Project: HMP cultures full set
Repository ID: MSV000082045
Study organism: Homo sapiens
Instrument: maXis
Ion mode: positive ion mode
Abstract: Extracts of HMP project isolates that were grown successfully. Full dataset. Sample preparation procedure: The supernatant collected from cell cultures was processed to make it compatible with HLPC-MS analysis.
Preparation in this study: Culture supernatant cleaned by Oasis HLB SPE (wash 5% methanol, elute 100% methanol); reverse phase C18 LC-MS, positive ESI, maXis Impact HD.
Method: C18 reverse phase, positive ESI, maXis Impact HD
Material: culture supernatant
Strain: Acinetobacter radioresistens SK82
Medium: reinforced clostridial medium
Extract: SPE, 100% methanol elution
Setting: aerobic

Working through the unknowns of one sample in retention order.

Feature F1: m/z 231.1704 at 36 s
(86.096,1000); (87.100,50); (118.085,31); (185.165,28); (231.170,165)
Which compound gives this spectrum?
Tentatively H-Ile-Val-OH, CCC(C)C(N)C(=O)NC(C(=O)O)C(C)C or a related isomer (C11H22N2O3, [M+H]+). Likely class: Carboxylic acids and derivatives. (p = 0.52).
Fragment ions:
231.170 C11H23N2O3+ precursor
86.096 C5H12N+
Candidates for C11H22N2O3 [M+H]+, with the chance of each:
H-Ile-Val-OH, CCC(C)C(N)C(=O)NC(C(=O)O)C(C)C: 0.52
Leucylvaline, CC(C)CC(N)C(=O)NC(C(=O)O)C(C)C: 0.06
not listed: 0.42

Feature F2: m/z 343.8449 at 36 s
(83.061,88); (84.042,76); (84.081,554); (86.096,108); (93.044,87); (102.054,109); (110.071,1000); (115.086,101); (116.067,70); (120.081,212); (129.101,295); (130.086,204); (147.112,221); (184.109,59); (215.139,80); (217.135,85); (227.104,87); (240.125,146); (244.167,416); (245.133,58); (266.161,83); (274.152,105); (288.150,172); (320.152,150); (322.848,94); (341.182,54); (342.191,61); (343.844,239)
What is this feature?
By mass alone: 115.086 C5H11N2O+, 102.054 C4H8NO2+, 93.044 C5H5N2+, 86.096 C5H12N+, 84.081 C5H10N+, 83.061 C4H7N2+.

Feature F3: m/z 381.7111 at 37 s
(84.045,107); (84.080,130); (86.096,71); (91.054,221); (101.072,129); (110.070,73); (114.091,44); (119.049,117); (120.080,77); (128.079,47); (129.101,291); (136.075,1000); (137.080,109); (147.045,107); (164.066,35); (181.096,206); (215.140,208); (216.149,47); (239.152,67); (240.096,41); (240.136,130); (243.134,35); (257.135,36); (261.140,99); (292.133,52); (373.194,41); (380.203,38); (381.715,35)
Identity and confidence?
By mass alone: 91.054 C7H7+, 86.096 C5H12N+, 84.080 C5H10N+, 84.045 C4H6NO+.

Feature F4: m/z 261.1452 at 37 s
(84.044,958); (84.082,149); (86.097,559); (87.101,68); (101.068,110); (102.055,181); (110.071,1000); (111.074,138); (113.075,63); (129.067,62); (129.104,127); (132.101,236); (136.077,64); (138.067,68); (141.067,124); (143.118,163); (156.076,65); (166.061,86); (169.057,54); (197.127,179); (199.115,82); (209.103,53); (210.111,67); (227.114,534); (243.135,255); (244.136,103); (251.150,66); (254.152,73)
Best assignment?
Ion formula C11H21N2O5+; adduct and structure open. Likely class: Carboxylic acids and derivatives. (p = 0.99).
Fragment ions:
243.135 C11H19N2O4+ loss of H2O
227.114 C11H17NO4+•
197.127 C10H17N2O2+ loss of CH2O2 + H2O
143.118 C7H15N2O+
132.101 C6H14NO2+
102.055 C4H8NO2+
86.097 C5H12N+
84.082 C5H10N+
84.044 C4H6NO+

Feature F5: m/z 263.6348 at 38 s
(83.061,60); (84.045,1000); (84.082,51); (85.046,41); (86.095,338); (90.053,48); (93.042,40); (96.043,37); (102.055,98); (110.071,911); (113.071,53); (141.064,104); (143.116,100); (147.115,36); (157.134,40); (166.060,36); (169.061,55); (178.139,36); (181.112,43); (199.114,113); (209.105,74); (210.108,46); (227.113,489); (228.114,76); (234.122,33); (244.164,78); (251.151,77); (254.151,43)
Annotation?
Unassigned.

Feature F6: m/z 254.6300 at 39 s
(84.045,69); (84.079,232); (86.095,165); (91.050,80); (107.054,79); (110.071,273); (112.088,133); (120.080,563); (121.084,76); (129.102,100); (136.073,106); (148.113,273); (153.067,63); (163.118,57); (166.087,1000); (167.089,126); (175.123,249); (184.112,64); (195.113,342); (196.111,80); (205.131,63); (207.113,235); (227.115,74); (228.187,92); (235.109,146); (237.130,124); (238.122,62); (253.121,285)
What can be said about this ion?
Not annotated.

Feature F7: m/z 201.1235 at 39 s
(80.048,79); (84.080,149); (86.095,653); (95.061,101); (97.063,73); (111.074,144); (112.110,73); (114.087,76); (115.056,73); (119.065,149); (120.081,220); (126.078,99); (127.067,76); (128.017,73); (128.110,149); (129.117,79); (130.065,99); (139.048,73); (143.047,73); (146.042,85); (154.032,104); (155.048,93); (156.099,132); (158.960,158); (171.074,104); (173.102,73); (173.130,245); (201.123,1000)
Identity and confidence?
Best ion formula, uncertain: C9H17N2O3+.

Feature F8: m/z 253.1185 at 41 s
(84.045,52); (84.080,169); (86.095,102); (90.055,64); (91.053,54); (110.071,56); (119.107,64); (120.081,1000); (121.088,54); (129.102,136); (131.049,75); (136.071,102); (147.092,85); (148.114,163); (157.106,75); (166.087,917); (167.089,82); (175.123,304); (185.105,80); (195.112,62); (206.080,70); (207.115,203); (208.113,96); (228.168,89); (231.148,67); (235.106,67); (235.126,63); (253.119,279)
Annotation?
[M+H]+ of C12H16N2O4; probably Ser-phe, NC(CO)C(=O)NC(Cc1ccccc1)C(=O)O or a near isomer. Likely class: Carboxylic acids and derivatives. (p = 0.76).
Fragment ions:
253.119 C12H17N2O4+ precursor
235.106 C12H15N2O3+ loss of H2O
206.080 C11H12NO3+ loss of CH5NO
195.112 C10H15N2O2+ loss of C2H2O2
175.123 C11H15N2+ loss of CH2O4
166.087 C9H12NO2+ loss of C3H5NO2
147.092 C9H11N2+
131.049 C9H7O+
91.053 C7H7+
90.055 C3H8NO2+
86.095 C5H12N+
84.080 C5H10N+
Candidates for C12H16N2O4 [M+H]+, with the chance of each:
Ser-phe, NC(CO)C(=O)NC(Cc1ccccc1)C(=O)O: 0.76
not listed: 0.24

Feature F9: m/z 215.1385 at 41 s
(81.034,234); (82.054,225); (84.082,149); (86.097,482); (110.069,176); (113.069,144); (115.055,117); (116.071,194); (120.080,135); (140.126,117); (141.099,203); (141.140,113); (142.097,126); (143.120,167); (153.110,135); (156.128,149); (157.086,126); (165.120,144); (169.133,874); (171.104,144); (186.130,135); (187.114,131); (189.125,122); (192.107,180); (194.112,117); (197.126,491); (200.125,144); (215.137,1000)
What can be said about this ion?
Ion C10H19N2O3+, likely [M+H]+ of C10H18N2O3; structure open.

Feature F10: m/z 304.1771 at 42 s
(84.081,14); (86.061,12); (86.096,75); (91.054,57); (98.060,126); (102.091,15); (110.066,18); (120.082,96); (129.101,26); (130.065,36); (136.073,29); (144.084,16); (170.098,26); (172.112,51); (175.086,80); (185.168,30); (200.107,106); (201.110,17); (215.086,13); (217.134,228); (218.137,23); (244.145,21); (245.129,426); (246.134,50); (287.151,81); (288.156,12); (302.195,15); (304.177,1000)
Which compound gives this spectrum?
[M+H]+ of C15H21N5O2; probably N=C(N)NCCCC1NC(=O)C(Cc2ccccc2)NC1=O or a near isomer. Likely class: Carboxylic acids and derivatives. (p = 0.73).
Fragment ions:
304.177 C15H22N5O2+ precursor
287.151 C15H19N4O2+ loss of NH3
245.129 C14H17N2O2+ loss of CH5N3
244.145 C14H18N3O+ loss of CH4N2O
217.134 C13H17N2O+ loss of C2H5N3O
200.107 C13H14NO+
175.086 C10H11N2O+
172.112 C12H14N+
130.065 C9H8N+
98.060 C5H8NO+
91.054 C7H7+
86.096 C5H12N+
Candidates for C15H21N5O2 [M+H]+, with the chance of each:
N=C(N)NCCCC1NC(=O)C(Cc2ccccc2)NC1=O: 0.73
not listed: 0.27

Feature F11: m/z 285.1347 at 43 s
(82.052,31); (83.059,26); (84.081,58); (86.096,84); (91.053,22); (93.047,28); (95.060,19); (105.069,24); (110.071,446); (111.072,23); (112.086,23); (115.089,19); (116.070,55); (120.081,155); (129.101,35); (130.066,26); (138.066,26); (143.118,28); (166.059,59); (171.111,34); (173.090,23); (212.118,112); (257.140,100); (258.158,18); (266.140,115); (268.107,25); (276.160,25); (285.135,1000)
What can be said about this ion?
Tentatively CYCLO(-HIS-PHE), O=C1NC(Cc2cnc[nH]2)C(=O)NC1Cc1ccccc1 or a related isomer (C15H16N4O2, [M+H]+). Likely class: Carboxylic acids and derivatives. (p = 0.66).
Fragment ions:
285.135 C15H17N4O2+ precursor
268.107 C15H14N3O2+ loss of NH3
257.140 C14H17N4O+ loss of CO
212.118 C13H14N3+ loss of C2H3NO2
138.066 C6H8N3O+
130.066 C9H8N+
116.070 C5H10NO2+
112.086 C5H10N3+
110.071 C5H8N3+
105.069 C8H9+
95.060 C5H7N2+
86.096 C5H12N+
84.081 C5H10N+
83.059 C4H7N2+
Candidates, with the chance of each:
CYCLO(-HIS-PHE), O=C1NC(Cc2cnc[nH]2)C(=O)NC1Cc1ccccc1 as [M+H]+: 0.66
Phe-his, NC(Cc1ccccc1)C(=O)NC(Cc1cnc[nH]1)C(=O)O as [M+H-H2O]+: 0.09
not listed: 0.25

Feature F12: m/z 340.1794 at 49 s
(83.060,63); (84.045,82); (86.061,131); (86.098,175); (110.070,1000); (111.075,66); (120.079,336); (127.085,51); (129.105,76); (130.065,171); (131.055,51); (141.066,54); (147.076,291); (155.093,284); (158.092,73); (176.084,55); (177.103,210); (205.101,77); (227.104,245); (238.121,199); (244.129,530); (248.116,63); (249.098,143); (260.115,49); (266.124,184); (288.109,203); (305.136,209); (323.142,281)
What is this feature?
By mass alone: 130.065 C9H8N+, 86.061 C4H8NO+, 84.045 C4H6NO+, 83.060 C4H7N2+.

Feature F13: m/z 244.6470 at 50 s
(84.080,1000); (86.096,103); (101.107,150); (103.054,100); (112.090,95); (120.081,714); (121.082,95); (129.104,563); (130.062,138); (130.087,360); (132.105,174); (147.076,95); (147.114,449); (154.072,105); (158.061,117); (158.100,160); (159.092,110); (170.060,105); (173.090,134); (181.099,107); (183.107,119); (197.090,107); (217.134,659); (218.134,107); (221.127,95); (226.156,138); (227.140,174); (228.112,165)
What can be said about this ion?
Unknown.

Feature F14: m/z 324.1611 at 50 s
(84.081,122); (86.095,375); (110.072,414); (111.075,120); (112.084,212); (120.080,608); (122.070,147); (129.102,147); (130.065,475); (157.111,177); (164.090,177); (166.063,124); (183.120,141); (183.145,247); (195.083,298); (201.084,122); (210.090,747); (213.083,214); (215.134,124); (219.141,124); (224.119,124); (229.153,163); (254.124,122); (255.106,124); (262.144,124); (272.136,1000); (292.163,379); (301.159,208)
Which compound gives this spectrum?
Best ion formula, uncertain: C20H22NO3+. This scan alone may not settle the call.

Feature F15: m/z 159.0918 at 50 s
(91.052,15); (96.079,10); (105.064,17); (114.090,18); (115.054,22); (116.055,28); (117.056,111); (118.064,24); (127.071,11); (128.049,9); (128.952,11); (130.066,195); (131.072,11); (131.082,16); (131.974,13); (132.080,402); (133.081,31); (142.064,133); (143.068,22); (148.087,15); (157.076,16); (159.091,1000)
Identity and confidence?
Ion C10H11N2+, likely [M+H]+ of C10H10N2; structure open. (p = 0.79).
Fragment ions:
159.091 C10H11N2+ precursor
142.064 C10H8N+ loss of NH3
132.080 C9H10N+ loss of HCN
130.066 C9H8N+ loss of CH3N
118.064 C8H8N+ loss of C2H3N
117.056 C8H7N+•
115.054 C9H7+ loss of CH4N2
Candidates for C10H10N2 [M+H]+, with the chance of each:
1,2,3,4-tetrahydropyrrolo[2,3-b]indole, c1ccc2c3c([nH]c2c1)NCC3: 0.15
not listed: 0.85
